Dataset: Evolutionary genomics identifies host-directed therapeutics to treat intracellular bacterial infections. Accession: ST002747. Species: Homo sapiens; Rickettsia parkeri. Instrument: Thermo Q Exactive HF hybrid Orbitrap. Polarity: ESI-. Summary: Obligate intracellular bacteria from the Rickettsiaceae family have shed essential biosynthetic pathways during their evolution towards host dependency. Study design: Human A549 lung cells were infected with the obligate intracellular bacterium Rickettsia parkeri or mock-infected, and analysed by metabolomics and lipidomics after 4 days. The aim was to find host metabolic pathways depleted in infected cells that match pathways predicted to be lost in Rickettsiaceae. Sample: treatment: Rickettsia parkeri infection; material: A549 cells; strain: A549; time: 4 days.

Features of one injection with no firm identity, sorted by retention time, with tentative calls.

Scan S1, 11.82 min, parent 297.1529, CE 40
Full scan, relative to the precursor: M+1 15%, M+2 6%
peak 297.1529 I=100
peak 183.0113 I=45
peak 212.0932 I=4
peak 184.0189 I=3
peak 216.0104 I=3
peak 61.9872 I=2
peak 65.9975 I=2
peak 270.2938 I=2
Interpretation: Likely metal adduct ion. Confidence 0.59.

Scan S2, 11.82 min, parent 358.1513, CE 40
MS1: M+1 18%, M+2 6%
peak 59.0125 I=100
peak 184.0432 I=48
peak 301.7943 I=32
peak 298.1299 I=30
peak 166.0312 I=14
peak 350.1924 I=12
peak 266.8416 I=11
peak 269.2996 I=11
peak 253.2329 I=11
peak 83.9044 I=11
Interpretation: Likely metal adduct ion. Confidence 0.59.

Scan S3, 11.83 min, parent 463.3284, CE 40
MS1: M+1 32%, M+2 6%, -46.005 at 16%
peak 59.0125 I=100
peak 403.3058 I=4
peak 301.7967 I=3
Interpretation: Ion formula probably C24H47O8-. A better scan would help confirm this.

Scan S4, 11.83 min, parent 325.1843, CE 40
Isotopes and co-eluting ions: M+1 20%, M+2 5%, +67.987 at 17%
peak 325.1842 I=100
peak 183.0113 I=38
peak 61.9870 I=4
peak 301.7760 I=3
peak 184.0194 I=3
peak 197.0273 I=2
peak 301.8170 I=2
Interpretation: Ion formula C18H29O3S-; adduct and structure open. A better scan would help confirm this. Confidence 0.98.

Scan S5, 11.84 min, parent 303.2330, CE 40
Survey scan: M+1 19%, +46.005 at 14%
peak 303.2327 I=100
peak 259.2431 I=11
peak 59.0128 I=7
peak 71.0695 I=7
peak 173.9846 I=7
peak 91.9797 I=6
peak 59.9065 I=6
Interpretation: Precursor loses CO2 to 259.2431. C20H31O2-; most likely C20H32O2 as [M-H]-. No structure assigned.

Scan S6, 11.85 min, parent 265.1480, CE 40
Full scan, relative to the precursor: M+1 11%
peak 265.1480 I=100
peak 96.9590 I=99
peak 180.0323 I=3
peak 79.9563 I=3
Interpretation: Ion formula probably C12H25O4S-. Confidence 0.51.
Structure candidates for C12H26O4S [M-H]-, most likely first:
- Dodecyl sulfate, CCCCCCCCCCCCOS(=O)(=O)O 27%
- not listed 73%

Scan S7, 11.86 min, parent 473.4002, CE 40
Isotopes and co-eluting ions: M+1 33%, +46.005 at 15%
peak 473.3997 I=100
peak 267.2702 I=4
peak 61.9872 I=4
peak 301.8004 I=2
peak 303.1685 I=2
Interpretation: Ion formula probably C31H53O3-. A better scan would help confirm this.

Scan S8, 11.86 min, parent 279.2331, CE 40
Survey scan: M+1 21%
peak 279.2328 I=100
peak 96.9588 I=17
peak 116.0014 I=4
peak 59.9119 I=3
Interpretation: Ion formula C18H31O2-; adduct and structure open. A better scan would help confirm this.

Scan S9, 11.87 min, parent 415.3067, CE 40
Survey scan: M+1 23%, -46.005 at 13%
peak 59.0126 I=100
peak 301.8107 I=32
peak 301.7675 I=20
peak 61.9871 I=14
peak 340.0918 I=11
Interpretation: Ion formula probably C23H43O6-. A better scan would help confirm this.

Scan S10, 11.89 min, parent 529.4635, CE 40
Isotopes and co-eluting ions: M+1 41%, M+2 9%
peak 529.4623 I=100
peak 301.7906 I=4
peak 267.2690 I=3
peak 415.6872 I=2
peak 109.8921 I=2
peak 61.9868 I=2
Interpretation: Ion formula probably C35H61O3-.

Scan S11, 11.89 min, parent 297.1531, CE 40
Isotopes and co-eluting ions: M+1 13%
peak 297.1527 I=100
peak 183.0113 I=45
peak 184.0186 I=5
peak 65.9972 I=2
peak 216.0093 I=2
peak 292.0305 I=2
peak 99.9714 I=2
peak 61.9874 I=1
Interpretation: Likely metal adduct ion. Confidence 0.59.

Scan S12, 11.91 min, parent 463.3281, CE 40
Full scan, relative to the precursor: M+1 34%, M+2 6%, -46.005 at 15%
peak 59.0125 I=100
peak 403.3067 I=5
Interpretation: Ion formula probably C24H47O8-. A better scan would help confirm this.

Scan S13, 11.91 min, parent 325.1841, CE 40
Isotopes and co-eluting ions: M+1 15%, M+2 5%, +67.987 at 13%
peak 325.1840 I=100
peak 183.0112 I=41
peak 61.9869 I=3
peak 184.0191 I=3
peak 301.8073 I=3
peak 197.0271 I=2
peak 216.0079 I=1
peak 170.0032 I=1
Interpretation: Tentatively 4-dodecan-6-ylbenzenesulfonic acid, CCCCCCC(CCCCC)c1ccc(S(=O)(=O)O)cc1 or a related isomer (C18H30O3S, [M-H]-). A better scan would help confirm this. Confidence 0.51.
Structure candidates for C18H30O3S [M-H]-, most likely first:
- 4-dodecan-3-ylbenzenesulfonic acid, CCCCCCCCCC(CC)c1ccc(S(=O)(=O)O)cc1 30%
- 4-dodecan-2-ylbenzenesulfonic acid, CCCCCCCCCCC(C)c1ccc(S(=O)(=O)O)cc1 8%
- 4-dodecan-6-ylbenzenesulfonic acid, CCCCCCC(CCCCC)c1ccc(S(=O)(=O)O)cc1 3%
- 4-(4,6,8-trimethylnonan-3-yl)benzenesulfonic acid, CCC(c1ccc(S(=O)(=O)O)cc1)C(C)CC(C)CC(C)C 3%
- not listed 56%

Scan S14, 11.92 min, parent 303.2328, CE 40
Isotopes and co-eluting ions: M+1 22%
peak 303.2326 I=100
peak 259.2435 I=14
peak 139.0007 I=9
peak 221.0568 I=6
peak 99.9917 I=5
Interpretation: Ion formula C20H31O2-; adduct and structure open. A better scan would help confirm this.

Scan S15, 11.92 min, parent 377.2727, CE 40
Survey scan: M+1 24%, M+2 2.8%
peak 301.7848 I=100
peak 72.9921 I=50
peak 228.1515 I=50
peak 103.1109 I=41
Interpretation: Ion formula probably C20H41O4S-. Another ion of the same compound would help confirm this. Much of the strong signal is not assigned to this ion.
